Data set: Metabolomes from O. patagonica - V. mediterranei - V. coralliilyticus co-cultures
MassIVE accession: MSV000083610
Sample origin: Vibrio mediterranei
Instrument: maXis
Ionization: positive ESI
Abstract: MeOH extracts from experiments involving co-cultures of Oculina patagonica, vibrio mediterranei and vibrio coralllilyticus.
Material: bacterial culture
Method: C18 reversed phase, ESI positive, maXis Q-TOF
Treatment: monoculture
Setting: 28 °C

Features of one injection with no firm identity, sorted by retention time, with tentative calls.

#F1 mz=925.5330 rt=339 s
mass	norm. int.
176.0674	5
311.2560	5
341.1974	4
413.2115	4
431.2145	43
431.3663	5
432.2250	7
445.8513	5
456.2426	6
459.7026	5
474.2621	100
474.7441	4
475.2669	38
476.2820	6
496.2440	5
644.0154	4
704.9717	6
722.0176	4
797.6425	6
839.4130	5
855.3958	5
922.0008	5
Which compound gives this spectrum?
Probably LPE 16:1, C21H42NO7P, as [2M+Na]+. This ion alone may not settle the call. Confidence 0.79.

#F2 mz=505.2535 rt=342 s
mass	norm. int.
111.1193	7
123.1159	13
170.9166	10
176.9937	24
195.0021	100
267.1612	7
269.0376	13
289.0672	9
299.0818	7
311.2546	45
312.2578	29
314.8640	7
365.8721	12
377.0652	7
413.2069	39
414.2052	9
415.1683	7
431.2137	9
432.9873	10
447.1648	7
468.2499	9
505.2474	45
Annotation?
Fragment formulas: 431.2137 C19H37NaO7P+, 311.2546 C17H36NaO3+, 289.0672 C8H18O9P+, 195.0021 C3H9NaO6P+. Probably LPG 16:1, C22H43O9P, as [M+Na]+. Confidence 0.75.

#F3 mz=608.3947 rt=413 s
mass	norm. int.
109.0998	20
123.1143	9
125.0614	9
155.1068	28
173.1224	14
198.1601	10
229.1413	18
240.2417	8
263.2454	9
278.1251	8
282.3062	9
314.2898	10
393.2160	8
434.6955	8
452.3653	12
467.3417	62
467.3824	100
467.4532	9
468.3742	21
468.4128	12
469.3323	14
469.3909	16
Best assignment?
Ion formula probably C30H59NO9P+. A better scan would help confirm this.

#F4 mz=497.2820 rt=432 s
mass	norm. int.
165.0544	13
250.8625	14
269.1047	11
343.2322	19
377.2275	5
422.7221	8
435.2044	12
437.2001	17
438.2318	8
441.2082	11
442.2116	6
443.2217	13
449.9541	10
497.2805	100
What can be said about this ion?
Ion formula C28H43NaO4P+; adduct and structure open. This ion alone may not settle the call.

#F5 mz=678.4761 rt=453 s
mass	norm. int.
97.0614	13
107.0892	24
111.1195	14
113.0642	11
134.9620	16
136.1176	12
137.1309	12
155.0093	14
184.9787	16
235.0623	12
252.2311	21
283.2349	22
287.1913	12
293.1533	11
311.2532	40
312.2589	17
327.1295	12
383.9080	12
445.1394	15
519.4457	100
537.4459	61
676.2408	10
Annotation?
A weak lead: PS O-29:1, C35H68NO9P, [M+H]+. A better scan would help confirm this. Confidence 0.64.

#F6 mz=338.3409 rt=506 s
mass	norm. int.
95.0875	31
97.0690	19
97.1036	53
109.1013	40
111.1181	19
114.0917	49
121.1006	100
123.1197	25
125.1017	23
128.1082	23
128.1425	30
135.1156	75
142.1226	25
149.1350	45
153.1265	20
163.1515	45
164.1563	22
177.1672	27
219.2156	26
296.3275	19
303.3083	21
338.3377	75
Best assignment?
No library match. No formula scored well. Fragments with one fitting formula: 128.1425 C8H18N+, 128.1082 C7H14NO+, 109.1013 C8H13+.

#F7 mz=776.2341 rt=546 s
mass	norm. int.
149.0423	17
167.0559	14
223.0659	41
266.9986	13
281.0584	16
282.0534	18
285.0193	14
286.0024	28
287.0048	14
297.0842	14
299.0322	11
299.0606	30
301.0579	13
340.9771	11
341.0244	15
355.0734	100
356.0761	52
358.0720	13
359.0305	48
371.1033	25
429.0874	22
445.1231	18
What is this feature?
Likely siloxane background ion. A better scan would help confirm this. Confidence 0.93.

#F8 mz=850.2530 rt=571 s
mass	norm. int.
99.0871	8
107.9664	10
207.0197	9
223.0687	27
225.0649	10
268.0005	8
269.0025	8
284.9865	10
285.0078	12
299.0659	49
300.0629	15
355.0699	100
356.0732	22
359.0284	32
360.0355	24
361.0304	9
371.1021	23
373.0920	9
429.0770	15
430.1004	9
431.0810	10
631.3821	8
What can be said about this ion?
Likely siloxane background ion. A better scan would help confirm this. Confidence 0.93.

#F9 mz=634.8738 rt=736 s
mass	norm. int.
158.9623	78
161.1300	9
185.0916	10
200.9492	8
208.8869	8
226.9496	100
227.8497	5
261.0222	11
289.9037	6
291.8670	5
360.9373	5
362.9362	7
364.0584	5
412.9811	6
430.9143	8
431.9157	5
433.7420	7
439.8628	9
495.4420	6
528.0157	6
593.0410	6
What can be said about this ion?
Likely inorganic or metal-containing ion. A better scan would help confirm this. Confidence 0.78.

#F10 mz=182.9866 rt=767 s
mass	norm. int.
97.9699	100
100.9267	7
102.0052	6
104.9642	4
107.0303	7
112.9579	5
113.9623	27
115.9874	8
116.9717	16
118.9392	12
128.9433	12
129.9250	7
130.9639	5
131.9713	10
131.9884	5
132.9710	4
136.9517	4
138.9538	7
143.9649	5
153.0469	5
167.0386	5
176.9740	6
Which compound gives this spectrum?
Likely inorganic or metal-containing ion. Confidence 0.80.
